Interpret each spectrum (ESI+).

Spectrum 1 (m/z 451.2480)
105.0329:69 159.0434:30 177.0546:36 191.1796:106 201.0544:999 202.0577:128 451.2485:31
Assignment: Tentatively Phenylpyropene C, CC(=O)OC1CCC2(C)C3Cc4c(cc(-c5ccccc5)oc4=O)OC3(C)CCC2C1(C)C (C28H34O5, [M+H]+). Estimated probability 0.59. RT = 343 s.
Assigned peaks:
m/z 105.0329 C7H5O+
m/z 191.1796 C14H23+
m/z 201.0544 C12H9O3+
m/z 451.2485 C28H35O5+ precursor
Possible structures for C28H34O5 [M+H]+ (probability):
Phenylpyropene C, CC(=O)OC1CCC2(C)C3Cc4c(cc(-c5ccccc5)oc4=O)OC3(C)CCC2C1(C)C (0.59)
none of these (0.41)

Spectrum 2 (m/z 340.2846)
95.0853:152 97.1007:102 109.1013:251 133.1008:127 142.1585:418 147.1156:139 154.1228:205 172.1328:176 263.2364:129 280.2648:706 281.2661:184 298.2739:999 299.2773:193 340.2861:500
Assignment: Losses from the precursor: C2H2O to 298.2739. Small ions: 172.1328 C9H18NO2+, 154.1228 C9H16NO+, 142.1585 C9H20N+, 133.1008 C10H13+, 109.1013 C8H13+, 97.1007 C7H13+, 95.0853 C7H11+. No confident formula. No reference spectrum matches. RT = 338 s

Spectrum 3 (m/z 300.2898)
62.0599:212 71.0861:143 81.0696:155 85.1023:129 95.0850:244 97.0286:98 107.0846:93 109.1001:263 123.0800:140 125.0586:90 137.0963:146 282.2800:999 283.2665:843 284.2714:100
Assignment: Ion formula C18H38NO2+; adduct and structure open. RT = 341 s

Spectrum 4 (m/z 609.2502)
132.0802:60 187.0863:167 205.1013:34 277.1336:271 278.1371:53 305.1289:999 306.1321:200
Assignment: Tentative composition C38H33N4O4+. Class: Diazines. Estimated probability 0.81. RT = 267 s.
Assigned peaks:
m/z 132.0802 C9H10N+
m/z 187.0863 C11H11N2O+
m/z 277.1336 C18H17N2O+
m/z 305.1289 C19H17N2O2+

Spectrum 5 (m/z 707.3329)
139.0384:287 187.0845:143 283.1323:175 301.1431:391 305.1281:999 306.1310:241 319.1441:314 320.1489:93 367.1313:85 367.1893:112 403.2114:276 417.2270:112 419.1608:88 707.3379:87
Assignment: Small ions: 139.0384 C7H7O3+. No confident formula. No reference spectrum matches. RT = 304 s

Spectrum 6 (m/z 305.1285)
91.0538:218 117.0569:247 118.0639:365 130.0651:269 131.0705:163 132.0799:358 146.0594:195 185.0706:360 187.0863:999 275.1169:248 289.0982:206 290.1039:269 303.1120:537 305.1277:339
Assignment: C19H17N2O2+; most likely C19H16N2O2 as [M+H]+. No structure assigned. Estimated probability 0.71. RT = 314 s.
Assigned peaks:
m/z 91.0538 C7H7+
m/z 117.0569 C8H7N+•
m/z 118.0639 C8H8N+
m/z 130.0651 C9H8N+
m/z 132.0799 C9H10N+
m/z 146.0594 C9H8NO+
m/z 185.0706 C11H9N2O+
m/z 187.0863 C11H11N2O+
m/z 275.1169 C18H15N2O+ (loss of CH2O)
m/z 290.1039 C18H14N2O2+•
m/z 305.1277 C19H17N2O2+ precursor
Possible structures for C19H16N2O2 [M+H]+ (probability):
3,6-dibenzylidene-1-methylpiperazine-2,5-dione, Cn1c(=Cc2ccccc2)c(O)nc(=Cc2ccccc2)c1=O (0.32)
3,6-dibenzylidene-5-methoxypyrazin-2-one, COc1nc(=Cc2ccccc2)c(=O)[nH]c1=Cc1ccccc1 (0.28)
none of these (0.40)

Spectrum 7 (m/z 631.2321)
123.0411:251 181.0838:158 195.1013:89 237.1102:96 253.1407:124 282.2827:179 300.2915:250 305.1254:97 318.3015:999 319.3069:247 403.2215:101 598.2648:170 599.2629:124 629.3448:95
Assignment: Tentative composition C38H32N4NaO4+. Another ion of the same compound would help confirm this. Some main peaks are unassigned, so the spectrum may be mixed. RT = 268 s

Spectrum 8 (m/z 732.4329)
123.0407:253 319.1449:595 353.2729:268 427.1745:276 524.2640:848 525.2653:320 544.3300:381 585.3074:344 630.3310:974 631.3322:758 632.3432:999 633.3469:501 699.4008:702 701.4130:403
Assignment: No confident formula. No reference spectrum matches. RT = 285 s

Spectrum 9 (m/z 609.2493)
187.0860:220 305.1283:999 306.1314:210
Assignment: Tentative composition C38H33N4O4+. Class: Diazines. Estimated probability 0.81. RT = 310 s.
Assigned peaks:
m/z 187.0860 C11H11N2O+
m/z 305.1283 C19H17N2O2+

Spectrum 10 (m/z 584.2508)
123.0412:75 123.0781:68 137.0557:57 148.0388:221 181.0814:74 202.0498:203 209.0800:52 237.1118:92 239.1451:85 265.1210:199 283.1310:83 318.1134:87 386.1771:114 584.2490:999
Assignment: Tentatively Pyripyropene A, CC(=O)OCC1(C)C(OC(C)=O)CCC2(C)C1CC(OC(C)=O)C1(C)Oc3cc(-c4cccnc4)oc(=O)c3C(O)C21 (C31H37NO10, [M+H]+). RT = 302 s

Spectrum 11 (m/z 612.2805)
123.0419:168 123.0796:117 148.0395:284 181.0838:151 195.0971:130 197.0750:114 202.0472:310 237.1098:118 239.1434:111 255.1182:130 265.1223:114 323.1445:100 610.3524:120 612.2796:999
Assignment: Ion formula C33H42NO10+; adduct and structure open. A better scan would help confirm this. RT = 285 s

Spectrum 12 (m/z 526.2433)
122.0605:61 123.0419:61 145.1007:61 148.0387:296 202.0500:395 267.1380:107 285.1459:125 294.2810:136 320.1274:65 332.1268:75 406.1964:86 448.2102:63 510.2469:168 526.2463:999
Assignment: Small ions: 145.1007 C11H13+. No confident formula. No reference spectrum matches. RT = 273 s

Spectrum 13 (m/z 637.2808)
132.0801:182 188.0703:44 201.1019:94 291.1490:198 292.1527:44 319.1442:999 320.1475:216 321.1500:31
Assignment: Tentative composition C40H37N4O4+. Estimated probability 0.51. RT = 281 s.
Assigned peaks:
m/z 132.0801 C9H10N+
m/z 188.0703 C11H10NO2+
m/z 201.1019 C12H13N2O+
m/z 291.1490 C19H19N2O+
m/z 319.1442 C20H19N2O2+

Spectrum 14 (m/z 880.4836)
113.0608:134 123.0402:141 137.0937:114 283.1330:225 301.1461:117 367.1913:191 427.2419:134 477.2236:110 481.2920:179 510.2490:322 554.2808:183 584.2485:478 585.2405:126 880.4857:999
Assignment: No confident formula. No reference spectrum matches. RT = 277 s

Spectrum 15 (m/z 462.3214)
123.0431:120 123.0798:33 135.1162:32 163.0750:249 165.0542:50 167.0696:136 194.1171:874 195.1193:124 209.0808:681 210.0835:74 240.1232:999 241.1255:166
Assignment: Tentatively CCCCCC1CCC(C)CCCCC(=O)N(C)C(Cc2ccc(OCCO)cc2)C(=O)O1 (C27H43NO5, [M+H]+). Estimated probability 0.70. RT = 328 s.
Assigned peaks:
m/z 123.0431 C7H7O2+
m/z 163.0750 C10H11O2+
m/z 165.0542 C9H9O3+
m/z 167.0696 C9H11O3+
m/z 194.1171 C11H16NO2+
m/z 209.0808 C11H13O4+
m/z 240.1232 C12H18NO4+
Possible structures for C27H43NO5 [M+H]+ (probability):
CCCCCC1CCC(C)CCCCC(=O)N(C)C(Cc2ccc(OCCO)cc2)C(=O)O1 (0.70)
none of these (0.30)

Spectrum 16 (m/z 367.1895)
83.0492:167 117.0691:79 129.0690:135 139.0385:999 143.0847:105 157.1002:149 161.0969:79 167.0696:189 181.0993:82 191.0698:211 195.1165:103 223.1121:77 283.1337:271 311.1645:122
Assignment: Tentative composition C23H27O4+. Estimated probability 0.53. RT = 276 s.
Assigned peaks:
m/z 83.0492 C5H7O+
m/z 117.0691 C9H9+
m/z 129.0690 C10H9+
m/z 139.0385 C7H7O3+
m/z 143.0847 C11H11+
m/z 157.1002 C12H13+
m/z 167.0696 C9H11O3+
m/z 191.0698 C11H11O3+
m/z 195.1165 C15H15+
m/z 223.1121 C16H15O+
m/z 311.1645 C20H23O3+ (loss of C3H4O)

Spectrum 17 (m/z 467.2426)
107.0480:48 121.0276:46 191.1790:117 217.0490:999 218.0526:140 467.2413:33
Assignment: Tentative composition C28H35O6+. Estimated probability 0.74. RT = 312 s.
Assigned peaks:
m/z 107.0480 C7H7O+
m/z 121.0276 C7H5O2+
m/z 191.1790 C14H23+
m/z 217.0490 C12H9O4+
m/z 467.2413 C28H35O6+ precursor

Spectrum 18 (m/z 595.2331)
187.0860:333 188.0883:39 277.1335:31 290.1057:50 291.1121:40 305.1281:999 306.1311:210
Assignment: Ranked ion formulas (unconfirmed): C24H39N2O15+, score 0.25. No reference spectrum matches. RT = 311 s

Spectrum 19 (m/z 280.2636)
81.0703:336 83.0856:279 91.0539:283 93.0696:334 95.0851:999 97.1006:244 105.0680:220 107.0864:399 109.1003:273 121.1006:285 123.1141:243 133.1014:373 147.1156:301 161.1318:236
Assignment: A weak lead: FA 18:2 amide, C18H33NO, [M+H]+. Estimated probability 0.66. RT = 341 s.
Assigned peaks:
m/z 81.0703 C6H9+
m/z 83.0856 C6H11+
m/z 91.0539 C7H7+
m/z 93.0696 C7H9+
m/z 95.0851 C7H11+
m/z 97.1006 C7H13+
m/z 109.1003 C8H13+
m/z 121.1006 C9H13+
m/z 133.1014 C10H13+
m/z 147.1156 C11H15+

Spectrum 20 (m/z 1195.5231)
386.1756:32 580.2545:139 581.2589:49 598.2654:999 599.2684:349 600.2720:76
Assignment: Ion formula C64H79N2O20+; adduct and structure open. Another ion of the same compound would help confirm this. Some main peaks are unassigned, so the spectrum may be mixed. RT = 269 s

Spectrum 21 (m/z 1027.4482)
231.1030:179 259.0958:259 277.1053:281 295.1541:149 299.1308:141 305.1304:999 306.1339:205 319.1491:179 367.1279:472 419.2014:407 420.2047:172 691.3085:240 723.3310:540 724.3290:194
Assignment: No confident formula. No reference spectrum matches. RT = 293 s

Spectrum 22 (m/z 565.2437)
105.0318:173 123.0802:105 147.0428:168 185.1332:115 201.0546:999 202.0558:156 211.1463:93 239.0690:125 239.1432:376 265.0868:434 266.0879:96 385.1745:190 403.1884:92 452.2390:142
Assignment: Ion formula C32H37O9+; adduct and structure open. Estimated probability 0.99. RT = 296 s.
Assigned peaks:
m/z 123.0802 C8H11O+
m/z 147.0428 C9H7O2+
m/z 201.0546 C12H9O3+
m/z 211.1463 C16H19+
m/z 239.0690 C15H11O3+
m/z 239.1432 C17H19O+
m/z 403.1884 C26H27O4+
Possible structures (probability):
Phenylpyropene A, CC(=O)OCC1(C)C(OC(C)=O)CCC2(C)C1CC(OC(C)=O)C1(C)Oc3cc(-c4ccccc4)oc(=O)c3C(O)C21 as [M+H-H2O]+ (0.30)
5-Olefin phenylpyropene A, CC(=O)OCC1(C)C(OC(C)=O)CCC2(C)C3=Cc4c(cc(-c5ccccc5)oc4=O)OC3(C)C(OC(C)=O)CC21 as [M+H]+ (0.21)
none of these (0.49)

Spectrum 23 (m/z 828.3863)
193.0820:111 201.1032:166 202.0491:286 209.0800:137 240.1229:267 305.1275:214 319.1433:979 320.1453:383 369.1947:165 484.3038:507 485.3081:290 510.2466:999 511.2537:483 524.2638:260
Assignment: No confident formula. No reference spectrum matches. RT = 327 s

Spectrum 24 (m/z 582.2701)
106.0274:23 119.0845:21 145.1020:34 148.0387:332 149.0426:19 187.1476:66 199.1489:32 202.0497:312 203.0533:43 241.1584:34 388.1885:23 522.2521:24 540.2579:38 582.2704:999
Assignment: C32H40NO9+; most likely C32H39NO9 as [M+H]+. No structure assigned. Class: Steroids and steroid derivatives. Estimated probability 0.74. RT = 276 s.
Assigned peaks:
m/z 106.0274 C6H4NO+
m/z 119.0845 C9H11+
m/z 148.0387 C8H6NO2+
m/z 187.1476 C14H19+
m/z 202.0497 C11H8NO3+
m/z 241.1584 C17H21O+
m/z 388.1885 C25H26NO3+
m/z 540.2579 C30H38NO8+ (loss of C2H2O)
m/z 582.2704 C32H40NO9+ precursor
Possible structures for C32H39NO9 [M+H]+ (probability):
Pyripyropene M, CCC(=O)OC1CC2C(C)(COC(C)=O)C(OC(C)=O)CCC2(C)C2Cc3c(cc(-c4cccnc4)oc3=O)OC12C (0.39)
CCC(=O)OCC1(COC(C)=O)C(OC(C)=O)CCC2(C)C3Cc4c(cc(-c5cccnc5)oc4=O)OC3(C)CCC21 (in silico) (0.03)
none of these (0.58)

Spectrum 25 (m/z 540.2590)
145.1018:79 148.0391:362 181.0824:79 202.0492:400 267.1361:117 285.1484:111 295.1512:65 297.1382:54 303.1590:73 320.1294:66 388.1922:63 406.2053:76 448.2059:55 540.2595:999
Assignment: C30H38NO8+; most likely C30H37NO8 as [M+H]+. No structure assigned. Class: Steroids and steroid derivatives. A better scan would help confirm this. Estimated probability 0.89. RT = 288 s.
Assigned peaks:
m/z 148.0391 C8H6NO2+
m/z 202.0492 C11H8NO3+
m/z 267.1361 C18H19O2+
m/z 285.1484 C18H21O3+
m/z 303.1590 C18H23O4+
m/z 448.2059 C24H32O8+•
m/z 540.2595 C30H38NO8+ precursor
Possible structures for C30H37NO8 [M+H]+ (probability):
CCC(=O)OC1CCC2(C)C3C(O)c4c(cc(-c5cccnc5)oc4=O)OC3(C)CCC2C1(C)COC(C)=O (in silico) (0.06)
Pyripyropene Q, CCC(=O)OCC1(C)C(OC(C)=O)CCC2(C)C3C(O)c4c(cc(-c5cccnc5)oc4=O)OC3(C)CCC12 (0.05)
CC(=O)OC1CC2C3(C)COC(C)(C)OC3CCC2(C)C2C(O)c3c(cc(-c4cccnc4)oc3=O)OC12C (0.03)
none of these (0.86)

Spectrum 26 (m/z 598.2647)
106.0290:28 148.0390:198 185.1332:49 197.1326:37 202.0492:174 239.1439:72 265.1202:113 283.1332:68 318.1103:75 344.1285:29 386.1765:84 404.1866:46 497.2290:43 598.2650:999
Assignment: [M+H]+ of C32H39NO10; a weak lead is Pyripyropene C, CCC(=O)OC1CC2C(C)(COC(C)=O)C(OC(C)=O)CCC2(C)C2C(O)c3c(cc(-c4cccnc4)oc3=O)OC12C or something close to it. Class: Steroids and steroid derivatives. Estimated probability 0.52. RT = 271 s.
Assigned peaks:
m/z 106.0290 C6H4NO+
m/z 148.0390 C8H6NO2+
m/z 197.1326 C15H17+
m/z 202.0492 C11H8NO3+
m/z 265.1202 C18H17O2+
m/z 283.1332 C18H19O3+
m/z 318.1103 C20H16NO3+
m/z 344.1285 C22H18NO3+
m/z 598.2650 C32H40NO10+ precursor
Possible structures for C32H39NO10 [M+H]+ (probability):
Pyripyropene B, CCC(=O)OCC1(C)C(OC(C)=O)CCC2(C)C1CC(OC(C)=O)C1(C)Oc3cc(-c4cccnc4)oc(=O)c3C(O)C21 (0.14)
Pyripyropene D, CCC(=O)OC1CCC2(C)C(CC(OC(C)=O)C3(C)Oc4cc(-c5cccnc5)oc(=O)c4C(O)C23)C1(C)COC(C)=O (0.11)
Pyripyropene C, CCC(=O)OC1CC2C(C)(COC(C)=O)C(OC(C)=O)CCC2(C)C2C(O)c3c(cc(-c4cccnc4)oc3=O)OC12C (0.09)
none of these (0.66)

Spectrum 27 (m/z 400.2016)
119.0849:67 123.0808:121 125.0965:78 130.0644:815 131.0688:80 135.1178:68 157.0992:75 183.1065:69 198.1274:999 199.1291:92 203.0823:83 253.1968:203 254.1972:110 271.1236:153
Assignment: Tentative composition C25H26N3O2+. Estimated probability 0.62. RT = 287 s.
Assigned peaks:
m/z 119.0849 C9H11+
m/z 123.0808 C8H11O+
m/z 125.0965 C8H13O+
m/z 130.0644 C9H8N+
m/z 198.1274 C14H16N+

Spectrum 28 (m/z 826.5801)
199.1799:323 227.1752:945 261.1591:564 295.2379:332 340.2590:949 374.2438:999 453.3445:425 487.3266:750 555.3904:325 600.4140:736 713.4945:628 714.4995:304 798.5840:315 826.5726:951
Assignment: Losses from the precursor: CO to 798.5840. No confident formula. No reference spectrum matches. RT = 330 s

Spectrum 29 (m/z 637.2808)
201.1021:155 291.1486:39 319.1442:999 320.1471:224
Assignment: Tentative composition C40H37N4O4+. Estimated probability 0.51. RT = 316 s.
Assigned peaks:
m/z 201.1021 C12H13N2O+
m/z 319.1442 C20H19N2O2+

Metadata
Organism or sample type: Penicillium expansum
MS platform: impact HD
Preparation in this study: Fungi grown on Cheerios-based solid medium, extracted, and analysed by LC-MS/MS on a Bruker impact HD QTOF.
Material: fungal culture extract
Medium: Cheerios-based medium
Data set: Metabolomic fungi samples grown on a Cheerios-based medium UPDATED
Keywords: Metabolomic, fungi, Microbes, Cheerios
Repository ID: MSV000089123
